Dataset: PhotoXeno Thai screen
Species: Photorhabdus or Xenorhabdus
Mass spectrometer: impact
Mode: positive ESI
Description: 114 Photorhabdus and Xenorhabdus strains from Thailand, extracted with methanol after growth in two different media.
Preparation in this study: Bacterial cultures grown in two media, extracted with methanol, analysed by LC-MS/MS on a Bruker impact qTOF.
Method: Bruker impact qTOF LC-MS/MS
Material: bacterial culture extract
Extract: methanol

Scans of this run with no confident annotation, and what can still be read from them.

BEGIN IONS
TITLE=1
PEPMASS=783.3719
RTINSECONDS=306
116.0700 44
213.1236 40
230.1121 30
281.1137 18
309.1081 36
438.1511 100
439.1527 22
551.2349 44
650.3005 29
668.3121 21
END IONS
Low-mass fragments fit 116.0700 C5H10NO2+. No formula scored well. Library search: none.

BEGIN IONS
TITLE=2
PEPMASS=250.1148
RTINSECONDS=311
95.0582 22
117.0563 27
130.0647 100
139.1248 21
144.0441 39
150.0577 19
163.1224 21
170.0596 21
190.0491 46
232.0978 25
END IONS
No formula scored well. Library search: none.

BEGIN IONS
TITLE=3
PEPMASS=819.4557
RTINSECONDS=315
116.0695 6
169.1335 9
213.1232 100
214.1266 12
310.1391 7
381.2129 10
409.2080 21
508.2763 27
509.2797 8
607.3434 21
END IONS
Ion formula probably C39H63N8O11+. Estimated probability 0.51.
Fragment ions: m/z 116.0695 C5H10NO2+; m/z 169.1335 C9H17N2O+; m/z 213.1232 C10H17N2O3+

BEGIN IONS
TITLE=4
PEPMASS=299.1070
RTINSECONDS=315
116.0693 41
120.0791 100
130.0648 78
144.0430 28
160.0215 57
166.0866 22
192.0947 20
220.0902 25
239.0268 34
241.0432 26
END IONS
Low-mass fragments fit 116.0693 C5H10NO2+. No formula scored well. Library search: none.

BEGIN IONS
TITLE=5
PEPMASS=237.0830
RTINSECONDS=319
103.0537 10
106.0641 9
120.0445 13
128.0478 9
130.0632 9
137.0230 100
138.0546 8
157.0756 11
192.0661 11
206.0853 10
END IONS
Tentatively CC1OC(c2cccc(O)c2O)=NC1C(N)=O (C11H12N2O4, [M+H]+). This scan alone may not settle the call. Estimated probability 0.60.
Possible structures for C11H12N2O4 [M+H]+ (probability): 60% CC1OC(c2cccc(O)c2O)=NC1C(N)=O; 40% other
Fragment ions: m/z 103.0537 C8H7+; m/z 106.0641 C7H8N+; m/z 120.0445 C7H6NO+; m/z 128.0478 C9H6N+; m/z 130.0632 C9H8N+; m/z 137.0230 C7H5O3+; m/z 138.0546 C7H8NO2+ (C4H5NO2 lost); m/z 157.0756 C10H9N2+ (CH4O4 lost); m/z 192.0661 C10H10NO3+ (CH3NO lost)

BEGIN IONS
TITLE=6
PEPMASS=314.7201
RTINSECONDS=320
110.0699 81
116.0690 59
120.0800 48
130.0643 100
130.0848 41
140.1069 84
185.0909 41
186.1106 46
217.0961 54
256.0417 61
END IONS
No formula scored well. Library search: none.

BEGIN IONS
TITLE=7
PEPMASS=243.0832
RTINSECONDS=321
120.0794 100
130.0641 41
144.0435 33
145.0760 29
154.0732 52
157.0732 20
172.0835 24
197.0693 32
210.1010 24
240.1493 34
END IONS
No formula scored well. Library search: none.

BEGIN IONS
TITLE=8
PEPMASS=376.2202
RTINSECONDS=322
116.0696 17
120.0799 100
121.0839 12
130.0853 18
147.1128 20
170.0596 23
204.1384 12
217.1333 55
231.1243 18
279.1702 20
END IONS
Ion formula probably C20H30N3O4+. Estimated probability 0.57.
Fragment ions: m/z 116.0696 C5H10NO2+; m/z 130.0853 C6H12NO2+; m/z 147.1128 C6H15N2O2+; m/z 170.0596 C11H8NO+; m/z 204.1384 C13H18NO+; m/z 217.1333 C13H17N2O+; m/z 279.1702 C15H23N2O3+ (C5H7NO lost)

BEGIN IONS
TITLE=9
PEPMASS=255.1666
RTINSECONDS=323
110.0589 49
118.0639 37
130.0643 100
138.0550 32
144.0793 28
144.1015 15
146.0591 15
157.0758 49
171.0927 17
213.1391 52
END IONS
No formula scored well. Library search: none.

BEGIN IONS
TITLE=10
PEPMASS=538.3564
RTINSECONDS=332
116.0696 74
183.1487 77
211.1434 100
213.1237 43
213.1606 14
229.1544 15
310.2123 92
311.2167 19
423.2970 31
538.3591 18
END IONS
C27H48N5O6+; most likely C27H47N5O6 as [M+H]+. No structure assigned. This scan alone may not settle the call. Estimated probability 0.92.
Fragment ions: m/z 116.0696 C5H10NO2+; m/z 183.1487 C10H19N2O+; m/z 211.1434 C11H19N2O2+; m/z 229.1544 C11H21N2O3+; m/z 310.2123 C16H28N3O3+; m/z 538.3591 precursor

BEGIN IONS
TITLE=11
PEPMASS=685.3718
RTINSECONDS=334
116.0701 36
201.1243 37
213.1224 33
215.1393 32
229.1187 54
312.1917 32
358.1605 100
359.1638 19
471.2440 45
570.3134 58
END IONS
Low-mass fragments fit 116.0701 C5H10NO2+. No formula scored well. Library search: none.

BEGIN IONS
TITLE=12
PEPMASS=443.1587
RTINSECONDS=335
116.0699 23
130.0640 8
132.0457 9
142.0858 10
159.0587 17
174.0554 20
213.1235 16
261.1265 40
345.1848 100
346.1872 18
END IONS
C16H32N2O8PS+; most likely C16H31N2O8PS as [M+H]+. No structure assigned. This scan alone may not settle the call. Estimated probability 0.85.
Possible structures for C16H31N2O8PS [M+H]+ (probability): 10% CCCCC(=O)SCCNC(=O)CCNC(=O)C(O)C(C)(C)COP(=O)(O)O (in silico); 4% CC(C)CC(=O)SCCNC(=O)CCNC(=O)C(O)C(C)(C)COP(=O)(O)O (in silico); 86% other
Fragment ions: m/z 116.0699 C5H10NO2+; m/z 130.0640 C9H8N+; m/z 132.0457 C5H10NOS+; m/z 142.0858 C7H12NO2+; m/z 159.0587 C6H11N2OS+; m/z 345.1848 C16H29N2O4S+ (H3PO4 lost)

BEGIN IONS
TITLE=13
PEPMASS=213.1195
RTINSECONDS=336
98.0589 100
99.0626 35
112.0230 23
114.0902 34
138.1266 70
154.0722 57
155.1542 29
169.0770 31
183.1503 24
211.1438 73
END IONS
No formula scored well. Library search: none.

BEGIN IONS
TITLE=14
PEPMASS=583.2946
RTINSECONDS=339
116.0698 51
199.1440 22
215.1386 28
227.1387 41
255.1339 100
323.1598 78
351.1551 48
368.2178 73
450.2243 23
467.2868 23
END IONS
Low-mass fragments fit 116.0698 C5H10NO2+. Tentative formulas, best first: C25H48N2O11P+ (score 0.15, explains 97%); C32H43N2O8+ (score 0.11, explains 97%); C27H43N4O10+ (score 0.10, explains 97%). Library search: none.

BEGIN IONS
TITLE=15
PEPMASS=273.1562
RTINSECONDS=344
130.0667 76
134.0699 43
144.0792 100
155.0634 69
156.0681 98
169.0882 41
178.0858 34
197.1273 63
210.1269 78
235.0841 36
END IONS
Tentative formulas, best first: C16H21N2O2+ (score 0.13, explains 66%). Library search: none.

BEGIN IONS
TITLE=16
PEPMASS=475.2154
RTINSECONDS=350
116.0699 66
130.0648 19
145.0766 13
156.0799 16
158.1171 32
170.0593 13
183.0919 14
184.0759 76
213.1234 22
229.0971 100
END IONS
Low-mass fragments fit 130.0648 C9H8N+, 116.0699 C5H10NO2+. No formula scored well. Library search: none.

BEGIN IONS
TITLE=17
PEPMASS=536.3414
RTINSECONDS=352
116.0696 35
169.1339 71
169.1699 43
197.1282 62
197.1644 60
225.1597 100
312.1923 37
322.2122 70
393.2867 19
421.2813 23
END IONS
C27H46N5O6+; most likely C27H45N5O6 as [M+H]+. No structure assigned. Estimated probability 0.76.
Fragment ions: m/z 116.0696 C5H10NO2+; m/z 169.1339 C9H17N2O+; m/z 169.1699 C10H21N2+; m/z 197.1282 C10H17N2O2+; m/z 197.1644 C11H21N2O+; m/z 225.1597 C12H21N2O2+; m/z 322.2122 C17H28N3O3+

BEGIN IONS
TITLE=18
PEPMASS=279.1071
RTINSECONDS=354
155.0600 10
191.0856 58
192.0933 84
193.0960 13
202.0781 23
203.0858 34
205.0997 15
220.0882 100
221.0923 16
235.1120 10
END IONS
C17H15N2O2+; most likely C17H14N2O2 as [M+H]+. No structure assigned. Estimated probability 0.73.
Fragment ions: m/z 155.0600 C10H7N2+; m/z 191.0856 C15H11+ (C2H4N2O2 lost); m/z 203.0858 C16H11+ (CH4N2O2 lost); m/z 205.0997 C16H13+ (CH2N2O2 lost)

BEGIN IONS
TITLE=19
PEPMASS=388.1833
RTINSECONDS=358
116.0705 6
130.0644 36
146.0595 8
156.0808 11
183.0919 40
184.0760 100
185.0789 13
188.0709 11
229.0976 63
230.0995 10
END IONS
Tentative formulas, best first: C20H26N3O5+ (score 0.69, explains 97%). The first would be C20H25N3O5 as [M+H]+. If C20H26N3O5+: peaks explained: 188.0709 C11H10NO2+, 184.0760 C12H10NO+, 183.0919 C12H11N2+, 156.0808 C11H10N+, 146.0595 C9H8NO+, 130.0644 C9H8N+, 116.0705 C5H10NO2+. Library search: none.

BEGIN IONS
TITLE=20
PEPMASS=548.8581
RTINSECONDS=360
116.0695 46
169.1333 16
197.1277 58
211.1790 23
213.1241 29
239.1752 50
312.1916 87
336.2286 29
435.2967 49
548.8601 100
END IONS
Low-mass fragments fit 116.0695 C5H10NO2+. No formula scored well. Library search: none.

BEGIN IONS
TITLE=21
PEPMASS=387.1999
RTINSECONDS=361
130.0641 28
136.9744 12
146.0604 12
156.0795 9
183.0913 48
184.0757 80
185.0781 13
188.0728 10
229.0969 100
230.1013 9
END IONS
Tentative formulas, best first: C20H27N4O4+ (score 0.61, explains 91%). The first would be C20H26N4O4 as [M+H]+. If C20H27N4O4+: fragment formulas: 229.0969 C13H13N2O2+, 184.0757 C12H10NO+, 183.0913 C12H11N2+, 156.0795 C11H10N+, 146.0604 C9H8NO+, 130.0641 C9H8N+. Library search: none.

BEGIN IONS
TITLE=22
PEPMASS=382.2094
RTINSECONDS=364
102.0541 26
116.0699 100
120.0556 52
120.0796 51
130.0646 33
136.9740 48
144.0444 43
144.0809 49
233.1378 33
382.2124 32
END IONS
Ion formula probably C22H28N3O3+. Another ion of the same compound would help confirm this. Estimated probability 0.84.
Fragment ions: m/z 102.0541 C4H8NO2+; m/z 116.0699 C5H10NO2+; m/z 120.0556 C6H6N3+; m/z 130.0646 C9H8N+; m/z 144.0444 C9H6NO+; m/z 144.0809 C10H10N+; m/z 382.2124 precursor

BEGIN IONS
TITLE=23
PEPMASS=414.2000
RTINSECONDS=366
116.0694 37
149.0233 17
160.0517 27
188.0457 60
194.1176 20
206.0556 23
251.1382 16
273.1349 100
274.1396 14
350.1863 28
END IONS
Ion formula probably C22H28N3O5+. Estimated probability 0.61.
Fragment ions: m/z 116.0694 C5H10NO2+; m/z 149.0233 C8H5O3+; m/z 194.1176 C11H16NO2+; m/z 206.0556 C9H8N3O3+; m/z 251.1382 C13H19N2O3+; m/z 273.1349 C19H17N2+; m/z 350.1863 C21H24N3O2+ (CH2O2 + H2O lost)

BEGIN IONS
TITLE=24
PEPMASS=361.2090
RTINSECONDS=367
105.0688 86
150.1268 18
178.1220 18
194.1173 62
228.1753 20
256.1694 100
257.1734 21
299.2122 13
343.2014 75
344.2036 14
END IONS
C20H29N2O4+; most likely C20H28N2O4 as [M+H]+. No structure assigned. Estimated probability 0.82.
Fragment ions: m/z 105.0688 C8H9+; m/z 150.1268 C10H16N+; m/z 178.1220 C11H16NO+; m/z 194.1173 C11H16NO2+; m/z 228.1753 C16H22N+; m/z 256.1694 C17H22NO+; m/z 299.2122 C19H27N2O+ (CH2O3 lost); m/z 343.2014 C20H27N2O3+ (H2O lost)

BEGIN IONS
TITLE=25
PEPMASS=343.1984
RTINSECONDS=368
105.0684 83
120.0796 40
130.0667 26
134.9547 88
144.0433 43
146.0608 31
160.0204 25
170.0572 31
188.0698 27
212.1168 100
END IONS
Ion formula probably C20H27N2O3+. Another ion of the same compound would help confirm this. Estimated probability 0.79.
Fragment ions: m/z 105.0684 C8H9+; m/z 144.0433 C9H6NO+; m/z 146.0608 C9H8NO+; m/z 170.0572 C11H8NO+; m/z 188.0698 C11H10NO2+

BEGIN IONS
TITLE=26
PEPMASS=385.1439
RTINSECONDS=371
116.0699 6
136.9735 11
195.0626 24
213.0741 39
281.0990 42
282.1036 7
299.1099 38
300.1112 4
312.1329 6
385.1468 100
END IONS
Likely CC(O)CC(=O)OC(C)CC(=O)OC(C)CC(=O)OC(C)CC(=O)O (C16H26O9, [M+Na]+). Class: Carboxylic acids and derivatives. Estimated probability 0.75.
Possible structures for C16H26O9 [M+Na]+ (probability): 75% CC(O)CC(=O)OC(C)CC(=O)OC(C)CC(=O)OC(C)CC(=O)O; 25% other

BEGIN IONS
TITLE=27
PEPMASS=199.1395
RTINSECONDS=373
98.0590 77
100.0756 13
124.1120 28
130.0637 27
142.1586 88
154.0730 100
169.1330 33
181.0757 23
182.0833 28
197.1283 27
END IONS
Low-mass fragments fit 124.1120 C8H14N+. No formula scored well. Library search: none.

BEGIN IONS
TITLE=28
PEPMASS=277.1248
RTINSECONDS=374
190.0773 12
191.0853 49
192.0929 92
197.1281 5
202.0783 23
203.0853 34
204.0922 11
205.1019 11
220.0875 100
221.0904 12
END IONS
Probably not a sample metabolite as such: calcium adduct ion, CaC12H26O2Cl+. Estimated probability 0.60.

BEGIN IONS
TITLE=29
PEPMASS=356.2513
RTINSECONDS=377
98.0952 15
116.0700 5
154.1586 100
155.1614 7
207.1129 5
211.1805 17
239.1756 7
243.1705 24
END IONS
Low-mass fragments fit 154.1586 C10H20N+, 116.0700 C5H10NO2+, 98.0952 C6H12N+. Tentative formulas, best first: C18H34N3O4+ (score 0.29, explains 81%). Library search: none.

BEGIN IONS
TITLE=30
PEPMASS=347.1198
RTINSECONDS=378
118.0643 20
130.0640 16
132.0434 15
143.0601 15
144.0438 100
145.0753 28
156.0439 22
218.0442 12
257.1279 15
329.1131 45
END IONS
Probably not a sample metabolite as such: calcium adduct ion, CaC17H25NO2S+. Estimated probability 0.51.

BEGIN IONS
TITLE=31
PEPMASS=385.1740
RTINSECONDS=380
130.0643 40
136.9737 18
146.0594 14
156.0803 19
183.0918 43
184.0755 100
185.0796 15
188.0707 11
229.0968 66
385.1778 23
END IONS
Tentative formulas, best first: C21H25N2O5+ (score 0.52, explains 91%). The first would be C21H24N2O5 as [M+H]+. If C21H25N2O5+: fragments: 229.0968 C13H13N2O2+, 188.0707 C11H10NO2+, 184.0755 C12H10NO+, 183.0918 C12H11N2+, 156.0803 C11H10N+, 146.0594 C9H8NO+, 130.0643 C9H8N+. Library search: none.

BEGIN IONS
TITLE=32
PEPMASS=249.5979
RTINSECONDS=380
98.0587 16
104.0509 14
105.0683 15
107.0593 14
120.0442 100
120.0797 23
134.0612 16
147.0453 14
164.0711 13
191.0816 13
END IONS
No formula scored well. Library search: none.

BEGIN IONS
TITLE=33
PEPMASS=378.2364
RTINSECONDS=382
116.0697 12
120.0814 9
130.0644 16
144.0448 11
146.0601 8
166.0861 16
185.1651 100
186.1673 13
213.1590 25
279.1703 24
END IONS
Ion formula probably C20H32N3O4+. Estimated probability 0.57.
Possible structures for C20H31N3O4 [M+H]+ (probability): 21% Val-Ile-Phe, CCC(C)C(NC(=O)C(N)C(C)C)C(=O)NC(Cc1ccccc1)C(=O)O; 13% Val-Leu-Phe, CC(C)CC(NC(=O)C(N)C(C)C)C(=O)NC(Cc1ccccc1)C(=O)O; 8% Ile-Val-Phe, CCC(C)C(N)C(=O)NC(C(=O)NC(Cc1ccccc1)C(=O)O)C(C)C; 8% Leu-Val-Phe, CC(C)CC(N)C(=O)NC(C(=O)NC(Cc1ccccc1)C(=O)O)C(C)C; 50% other
Fragment ions: m/z 116.0697 C5H10NO2+; m/z 130.0644 C9H8N+; m/z 144.0448 C9H6NO+; m/z 146.0601 C9H8NO+; m/z 166.0861 C9H12NO2+; m/z 185.1651 C10H21N2O+; m/z 213.1590 C11H21N2O2+; m/z 279.1703 C15H23N2O3+ (C5H9NO lost)

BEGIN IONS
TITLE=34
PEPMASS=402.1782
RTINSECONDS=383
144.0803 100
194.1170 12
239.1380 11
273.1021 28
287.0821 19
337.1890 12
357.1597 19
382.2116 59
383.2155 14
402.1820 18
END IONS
Neutral losses: CH3NO to 357.1597. No formula scored well. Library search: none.
